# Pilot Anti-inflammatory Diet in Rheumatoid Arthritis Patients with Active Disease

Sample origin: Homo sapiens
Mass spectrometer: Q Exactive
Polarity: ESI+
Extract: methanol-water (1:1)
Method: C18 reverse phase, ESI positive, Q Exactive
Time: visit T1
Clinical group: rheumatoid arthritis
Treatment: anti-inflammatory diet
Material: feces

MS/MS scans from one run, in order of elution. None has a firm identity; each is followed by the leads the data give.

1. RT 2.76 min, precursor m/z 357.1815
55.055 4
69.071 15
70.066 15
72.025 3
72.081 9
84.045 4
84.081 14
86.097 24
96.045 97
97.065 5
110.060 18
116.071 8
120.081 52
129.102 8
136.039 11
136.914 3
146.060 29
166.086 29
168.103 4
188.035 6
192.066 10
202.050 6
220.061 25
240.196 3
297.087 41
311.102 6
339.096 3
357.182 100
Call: Likely formula C20H24N2O4 ([M+H]+, ion C20H25N2O4+). Likely class: Carboxylic acids and derivatives. Confidence 0.82.
Annotated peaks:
  55.055 C4H7+
  69.071 C5H9+
  70.066 C4H8N+
  72.081 C4H10N+
  84.045 C4H6NO+
  84.081 C5H10N+
  86.097 C5H12N+
  96.045 C5H6NO+
  97.065 C6H9O+
  110.060 C6H8NO+
  116.071 C5H10NO2+
  120.081 C8H10N+
  129.102 C6H13N2O+
  136.039 C7H6NO2+
  146.060 C9H8NO+
  166.086 C9H12NO2+
  188.035 C10H6NO3+
  192.066 C10H10NO3+
  202.050 C11H8NO3+
  220.061 C11H10NO4+
  357.182 C20H25N2O4+ precursor

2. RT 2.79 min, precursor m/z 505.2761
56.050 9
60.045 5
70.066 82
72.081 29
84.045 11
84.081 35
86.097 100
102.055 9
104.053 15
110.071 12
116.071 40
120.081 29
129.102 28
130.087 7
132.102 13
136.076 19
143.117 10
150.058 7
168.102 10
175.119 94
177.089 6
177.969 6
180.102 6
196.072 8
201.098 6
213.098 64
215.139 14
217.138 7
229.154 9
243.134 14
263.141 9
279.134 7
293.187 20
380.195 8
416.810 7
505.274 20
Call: By mass alone: 136.076 C8H10NO+, 132.102 C6H14NO2+, 130.087 C6H12NO2+, 129.102 C6H13N2O+, 120.081 C8H10N+, 116.071 C5H10NO2+, 110.071 C5H8N3+, 102.055 C4H8NO2+, 86.097 C5H12N+, 84.081 C5H10N+, 84.045 C4H6NO+, 72.081 C4H10N+, 70.066 C4H8N+, 60.045 C2H6NO+, 56.050 C3H6N+. No formula scored well. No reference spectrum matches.

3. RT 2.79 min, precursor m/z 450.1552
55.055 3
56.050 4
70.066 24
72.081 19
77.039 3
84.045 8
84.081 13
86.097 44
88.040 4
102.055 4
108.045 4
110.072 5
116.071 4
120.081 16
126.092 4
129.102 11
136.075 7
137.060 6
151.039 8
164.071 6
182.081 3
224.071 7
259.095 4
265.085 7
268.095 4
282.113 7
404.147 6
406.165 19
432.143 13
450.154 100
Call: Likely formula C25H23NO7 ([M+H]+, ion C25H24NO7+). A better scan would help confirm this. Confidence 0.77.
Annotated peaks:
  55.055 C4H7+
  56.050 C3H6N+
  70.066 C4H8N+
  72.081 C4H10N+
  77.039 C6H5+
  84.045 C4H6NO+
  84.081 C5H10N+
  86.097 C5H12N+
  88.040 C3H6NO2+
  102.055 C4H8NO2+
  108.045 C6H6NO+
  116.071 C5H10NO2+
  120.081 C8H10N+
  126.092 C7H12NO+
  136.075 C8H10NO+
  137.060 C8H9O2+
  151.039 C8H7O3+
  164.071 C9H10NO2+
  182.081 C9H12NO3+
  224.071 C14H10NO2+
  282.113 C17H16NO3+
  406.165 C24H24NO5+ loss of CO2
  450.154 C25H24NO7+ precursor

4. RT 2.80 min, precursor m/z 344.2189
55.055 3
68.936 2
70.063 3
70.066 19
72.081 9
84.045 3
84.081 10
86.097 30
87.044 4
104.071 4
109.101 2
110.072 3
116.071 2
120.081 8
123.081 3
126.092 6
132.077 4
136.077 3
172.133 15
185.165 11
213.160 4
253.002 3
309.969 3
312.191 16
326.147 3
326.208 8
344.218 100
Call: Tentative composition C16H30N3O5+. A better scan would help confirm this. Confidence 0.75.
Annotated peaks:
  55.055 C4H7+
  70.066 C4H8N+
  72.081 C4H10N+
  84.045 C4H6NO+
  84.081 C5H10N+
  86.097 C5H12N+
  87.044 C4H7O2+
  104.071 C4H10NO2+
  109.101 C8H13+
  110.072 C5H8N3+
  116.071 C5H10NO2+
  120.081 C8H10N+
  123.081 C8H11O+
  126.092 C7H12NO+
  132.077 C4H10N3O2+
  136.077 C8H10NO+
  172.133 C9H18NO2+
  185.165 C10H21N2O+
  213.160 C11H21N2O2+
  312.191 C15H26N3O4+ loss of CH4O
  326.208 C16H28N3O4+ loss of H2O
  344.218 C16H30N3O5+ precursor

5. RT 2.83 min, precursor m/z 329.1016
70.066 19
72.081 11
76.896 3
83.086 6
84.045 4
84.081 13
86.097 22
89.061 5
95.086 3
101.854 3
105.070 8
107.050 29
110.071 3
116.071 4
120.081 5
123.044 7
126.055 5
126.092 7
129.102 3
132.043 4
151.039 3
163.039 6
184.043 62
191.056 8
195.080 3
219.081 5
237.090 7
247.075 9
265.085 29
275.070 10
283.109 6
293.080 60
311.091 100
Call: Losses from the precursor: H2O to 311.091, 2 H2O to 293.080, 3 H2O to 275.070, CH2O2 + H2O to 265.085. By mass alone: 126.092 C7H12NO+, 123.044 C7H7O2+, 107.050 C7H7O+, 105.070 C8H9+, 86.097 C5H12N+, 84.081 C5H10N+, 83.086 C6H11+, 72.081 C4H10N+, 70.066 C4H8N+. No formula scored well. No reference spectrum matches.

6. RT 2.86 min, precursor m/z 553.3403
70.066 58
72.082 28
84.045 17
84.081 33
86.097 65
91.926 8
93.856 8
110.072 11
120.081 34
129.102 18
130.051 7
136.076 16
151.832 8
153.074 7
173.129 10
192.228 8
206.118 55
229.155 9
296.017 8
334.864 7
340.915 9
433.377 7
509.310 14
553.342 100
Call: By mass alone: 173.129 C8H17N2O2+, 136.076 C8H10NO+, 120.081 C8H10N+, 110.072 C5H8N3+, 86.097 C5H12N+, 84.081 C5H10N+, 84.045 C4H6NO+, 72.082 C4H10N+, 70.066 C4H8N+. No formula scored well. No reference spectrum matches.

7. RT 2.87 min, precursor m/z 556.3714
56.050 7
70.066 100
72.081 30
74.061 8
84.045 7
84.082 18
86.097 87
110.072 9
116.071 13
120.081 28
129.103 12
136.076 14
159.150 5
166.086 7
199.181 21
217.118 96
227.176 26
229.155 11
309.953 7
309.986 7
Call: Likely formula C27H49N5O7 ([M+H]+, ion C27H50N5O7+). Likely class: Polypeptides. Confidence 0.89.
Annotated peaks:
  56.050 C3H6N+
  70.066 C4H8N+
  72.081 C4H10N+
  74.061 C3H8NO+
  84.045 C4H6NO+
  84.082 C5H10N+
  86.097 C5H12N+
  110.072 C5H8N3+
  116.071 C5H10NO2+
  120.081 C8H10N+
  129.103 C6H13N2O+
  136.076 C8H10NO+
  159.150 C8H19N2O+
  166.086 C9H12NO2+
  199.181 C11H23N2O+
  217.118 C9H17N2O4+
  227.176 C12H23N2O2+
  229.155 C11H21N2O3+

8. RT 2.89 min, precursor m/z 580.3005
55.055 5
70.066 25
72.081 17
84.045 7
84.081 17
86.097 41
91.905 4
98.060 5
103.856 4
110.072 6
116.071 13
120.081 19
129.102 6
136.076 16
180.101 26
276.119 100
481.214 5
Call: By mass alone: 136.076 C8H10NO+, 120.081 C8H10N+, 116.071 C5H10NO2+, 110.072 C5H8N3+, 98.060 C5H8NO+, 86.097 C5H12N+, 84.081 C5H10N+, 84.045 C4H6NO+, 72.081 C4H10N+, 70.066 C4H8N+. Candidate ion formulas, none certain: C32H42N3O7+ 0.20. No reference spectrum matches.
